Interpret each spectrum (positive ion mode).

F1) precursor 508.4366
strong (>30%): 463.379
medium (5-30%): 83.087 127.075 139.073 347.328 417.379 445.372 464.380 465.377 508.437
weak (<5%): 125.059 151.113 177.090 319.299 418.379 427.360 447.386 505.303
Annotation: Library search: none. Formula candidates: C31H58NO4+ 0.41. Mass differences fit C2H7N to 463.379. It comes off at 714 s.

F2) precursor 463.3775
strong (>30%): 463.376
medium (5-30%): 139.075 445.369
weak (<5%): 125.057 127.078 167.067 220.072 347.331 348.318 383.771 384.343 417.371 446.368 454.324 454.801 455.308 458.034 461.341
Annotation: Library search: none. No confident formula. Mass differences fit H2O to 445.369, CH2O2 to 417.371. It comes off at 714 s.

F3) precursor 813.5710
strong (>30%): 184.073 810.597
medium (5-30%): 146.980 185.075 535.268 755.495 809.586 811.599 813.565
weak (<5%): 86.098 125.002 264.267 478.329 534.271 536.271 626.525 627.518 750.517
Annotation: C44H82N2O9P+; most likely C44H78NO9P as [M+NH4]+. No structure assigned. (p = 0.75). It comes off at 722 s.
Assigned peaks: 184.073 C5H15NO4P+; 755.495 C40H72N2O9P+ loss of C4H10; 813.565 C44H82N2O9P+ precursor

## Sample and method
Species: Mus musculus
Acquired on: maXis
Preparation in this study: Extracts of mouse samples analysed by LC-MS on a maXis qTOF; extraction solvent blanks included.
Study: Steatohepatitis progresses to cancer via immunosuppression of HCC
Keywords: HCC, NAFLD, NASH
